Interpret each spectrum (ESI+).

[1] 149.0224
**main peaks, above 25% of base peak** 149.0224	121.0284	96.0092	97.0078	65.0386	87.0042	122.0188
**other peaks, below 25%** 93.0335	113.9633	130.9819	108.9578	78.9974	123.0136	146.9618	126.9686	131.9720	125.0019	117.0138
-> Precursor loses CO to 121.0284. Fragments: 121.0284 C7H5O2+, 93.0335 C6H5O+, 65.0386 C5H5+. The ion is C8H5O3+. Retention 3.7 min.

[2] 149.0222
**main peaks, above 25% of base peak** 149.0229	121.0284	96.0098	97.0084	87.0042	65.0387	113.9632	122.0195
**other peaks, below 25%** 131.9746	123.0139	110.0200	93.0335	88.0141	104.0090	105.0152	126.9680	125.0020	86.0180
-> Precursor loses CO to 121.0284. Main product ions: 121.0284 C7H5O2+, 93.0335 C6H5O+, 65.0387 C5H5+. The ion is C8H5O3+. Retention 3.8 min.

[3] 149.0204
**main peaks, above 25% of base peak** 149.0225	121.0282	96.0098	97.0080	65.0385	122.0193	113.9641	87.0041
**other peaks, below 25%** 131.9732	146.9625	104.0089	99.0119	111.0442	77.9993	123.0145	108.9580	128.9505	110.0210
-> The ion is C8H5O3+. Retention 3.8 min.

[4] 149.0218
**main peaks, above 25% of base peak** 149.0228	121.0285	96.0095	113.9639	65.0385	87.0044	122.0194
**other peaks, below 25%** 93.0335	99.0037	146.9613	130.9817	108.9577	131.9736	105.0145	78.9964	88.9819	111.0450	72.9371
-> Precursor loses CO to 121.0285. The ion is C8H5O3+. Much of the strong signal is not assigned to this ion. Retention 3.9 min.

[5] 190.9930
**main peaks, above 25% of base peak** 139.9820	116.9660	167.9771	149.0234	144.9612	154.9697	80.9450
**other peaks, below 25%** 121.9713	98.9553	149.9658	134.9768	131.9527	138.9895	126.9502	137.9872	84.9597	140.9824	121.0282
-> Reads as inorganic or metal-containing ion. Retention 3.9 min.

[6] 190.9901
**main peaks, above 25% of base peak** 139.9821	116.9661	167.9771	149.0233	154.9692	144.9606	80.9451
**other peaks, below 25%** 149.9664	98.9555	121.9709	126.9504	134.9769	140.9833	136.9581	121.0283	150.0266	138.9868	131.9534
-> Probably not a sample metabolite as such: calcium adduct ion, CaC4H9NO3S+. Retention 4.1 min.

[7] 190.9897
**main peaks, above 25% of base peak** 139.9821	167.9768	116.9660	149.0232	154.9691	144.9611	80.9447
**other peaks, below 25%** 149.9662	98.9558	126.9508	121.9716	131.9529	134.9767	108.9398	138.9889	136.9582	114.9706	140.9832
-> Probably not a sample metabolite as such: calcium adduct ion, CaC4H9NO3S+. Retention 4.1 min.

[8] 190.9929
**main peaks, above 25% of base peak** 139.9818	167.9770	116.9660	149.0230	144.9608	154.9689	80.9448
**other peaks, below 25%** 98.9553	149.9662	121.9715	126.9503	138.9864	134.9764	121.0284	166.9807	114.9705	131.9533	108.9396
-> Reads as inorganic or metal-containing ion. Retention 4.1 min.

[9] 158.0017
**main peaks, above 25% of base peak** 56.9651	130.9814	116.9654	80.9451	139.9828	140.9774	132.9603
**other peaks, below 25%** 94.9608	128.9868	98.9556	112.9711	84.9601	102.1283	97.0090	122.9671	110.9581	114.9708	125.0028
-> Reads as inorganic or metal-containing ion. Retention 4.2 min.

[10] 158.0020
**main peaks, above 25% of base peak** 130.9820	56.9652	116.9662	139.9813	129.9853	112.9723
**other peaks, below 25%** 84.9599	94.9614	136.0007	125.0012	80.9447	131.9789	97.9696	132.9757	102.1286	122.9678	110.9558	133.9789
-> Reads as inorganic or metal-containing ion. Retention 4.4 min.

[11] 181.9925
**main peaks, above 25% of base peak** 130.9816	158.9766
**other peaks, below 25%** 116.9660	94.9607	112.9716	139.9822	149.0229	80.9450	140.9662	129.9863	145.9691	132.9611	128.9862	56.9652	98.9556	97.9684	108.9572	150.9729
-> Reads as inorganic or metal-containing ion. Retention 4.6 min.

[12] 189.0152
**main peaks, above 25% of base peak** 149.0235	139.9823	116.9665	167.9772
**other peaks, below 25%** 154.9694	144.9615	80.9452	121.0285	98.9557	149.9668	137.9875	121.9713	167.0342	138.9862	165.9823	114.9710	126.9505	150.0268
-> Reads as inorganic or metal-containing ion. Retention 4.9 min.

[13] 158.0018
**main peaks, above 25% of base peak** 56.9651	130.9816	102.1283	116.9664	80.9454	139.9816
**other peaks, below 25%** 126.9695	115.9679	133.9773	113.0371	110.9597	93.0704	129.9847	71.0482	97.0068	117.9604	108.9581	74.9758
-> Reads as inorganic or metal-containing ion. Retention 4.9 min.

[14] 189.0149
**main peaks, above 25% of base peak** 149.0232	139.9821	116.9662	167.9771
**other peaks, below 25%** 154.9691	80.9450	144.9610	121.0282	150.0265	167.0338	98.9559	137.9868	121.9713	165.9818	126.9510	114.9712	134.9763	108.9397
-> Reads as inorganic or metal-containing ion. Retention 4.9 min.

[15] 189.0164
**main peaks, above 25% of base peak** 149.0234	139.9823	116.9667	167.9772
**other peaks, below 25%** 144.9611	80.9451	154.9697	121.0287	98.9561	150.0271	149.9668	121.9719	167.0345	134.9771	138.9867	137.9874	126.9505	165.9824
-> Reads as inorganic or metal-containing ion. Retention 5.0 min.

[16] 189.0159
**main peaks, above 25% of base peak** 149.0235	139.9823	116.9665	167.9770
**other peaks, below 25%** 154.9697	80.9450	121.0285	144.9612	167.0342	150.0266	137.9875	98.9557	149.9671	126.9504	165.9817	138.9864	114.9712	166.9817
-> Reads as inorganic or metal-containing ion. Retention 5.1 min.

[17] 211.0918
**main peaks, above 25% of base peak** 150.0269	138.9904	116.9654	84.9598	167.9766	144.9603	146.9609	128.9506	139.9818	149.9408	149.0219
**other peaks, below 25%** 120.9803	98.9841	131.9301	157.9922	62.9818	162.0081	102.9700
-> No confident formula. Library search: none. Retention 5.4 min.

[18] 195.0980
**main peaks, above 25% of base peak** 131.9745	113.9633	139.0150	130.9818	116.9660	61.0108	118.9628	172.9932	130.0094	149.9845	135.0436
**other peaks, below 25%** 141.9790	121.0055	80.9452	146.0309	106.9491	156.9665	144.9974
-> No confident formula. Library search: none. Retention 5.7 min.

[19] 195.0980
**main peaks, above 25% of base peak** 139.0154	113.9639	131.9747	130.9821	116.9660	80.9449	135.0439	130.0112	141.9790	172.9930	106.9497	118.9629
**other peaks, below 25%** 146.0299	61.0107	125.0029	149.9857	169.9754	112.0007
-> No confident formula. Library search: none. Retention 5.7 min.

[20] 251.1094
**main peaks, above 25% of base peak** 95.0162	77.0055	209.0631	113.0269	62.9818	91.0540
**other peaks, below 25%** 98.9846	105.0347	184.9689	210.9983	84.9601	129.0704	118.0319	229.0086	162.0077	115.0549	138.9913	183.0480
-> Precursor loses C3H6 to 209.0631. Low-mass fragments fit 129.0704 C10H9+, 115.0549 C9H7+, 91.0540 C7H7+. Often a marker: 91.0540 (benzyl or tropylium); isomers are possible. No confident formula. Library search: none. Retention 5.9 min.

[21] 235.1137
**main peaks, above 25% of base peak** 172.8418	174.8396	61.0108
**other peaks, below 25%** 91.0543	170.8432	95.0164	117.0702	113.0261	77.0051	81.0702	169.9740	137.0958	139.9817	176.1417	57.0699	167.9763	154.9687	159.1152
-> Low-mass fragments fit 117.0702 C9H9+, 91.0543 C7H7+. Often a marker: 91.0543 (benzyl or tropylium); isomers are possible. No confident formula. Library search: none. Retention 6.5 min.

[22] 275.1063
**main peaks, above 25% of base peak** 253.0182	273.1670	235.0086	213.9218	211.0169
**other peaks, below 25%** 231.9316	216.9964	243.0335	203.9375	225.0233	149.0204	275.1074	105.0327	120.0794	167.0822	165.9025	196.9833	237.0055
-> No confident formula. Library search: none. Retention 6.5 min.

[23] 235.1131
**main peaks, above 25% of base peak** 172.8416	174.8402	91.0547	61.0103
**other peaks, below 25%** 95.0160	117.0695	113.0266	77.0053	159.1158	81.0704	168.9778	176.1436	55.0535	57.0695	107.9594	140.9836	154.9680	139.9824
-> Low-mass fragments fit 117.0695 C9H9+, 91.0547 C7H7+, 81.0704 C6H9+. Often a marker: 91.0547 (benzyl or tropylium); isomers are possible. No confident formula. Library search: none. Retention 6.6 min.

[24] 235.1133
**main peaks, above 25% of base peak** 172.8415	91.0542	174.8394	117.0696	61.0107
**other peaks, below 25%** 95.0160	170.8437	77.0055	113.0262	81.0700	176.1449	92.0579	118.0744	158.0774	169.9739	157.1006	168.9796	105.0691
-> Low-mass fragments fit 117.0696 C9H9+, 91.0542 C7H7+, 81.0700 C6H9+. Often a marker: 91.0542 (benzyl or tropylium); isomers are possible. No confident formula. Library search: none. Retention 6.8 min.

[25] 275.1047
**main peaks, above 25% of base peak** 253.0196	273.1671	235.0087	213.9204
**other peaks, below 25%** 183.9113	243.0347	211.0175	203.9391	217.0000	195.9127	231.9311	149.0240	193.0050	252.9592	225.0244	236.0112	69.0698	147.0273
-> Best ion formula, uncertain: C14H20NaO2S+. Another ion of the same compound would help confirm this. Much of the strong signal is not assigned to this ion. Retention 6.8 min.

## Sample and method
Organism: Taonia atomaria
Acquired on: LCMS-qTOF
Preparation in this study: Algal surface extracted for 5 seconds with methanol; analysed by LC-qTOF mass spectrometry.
Run details: extract: methanol, 5 s surface rinse; material: algal surface extract
Data set: Taonia atomaria COHESION project surface extract
Tags: Seaweed, Surface, Brown algae, Surface metabolites
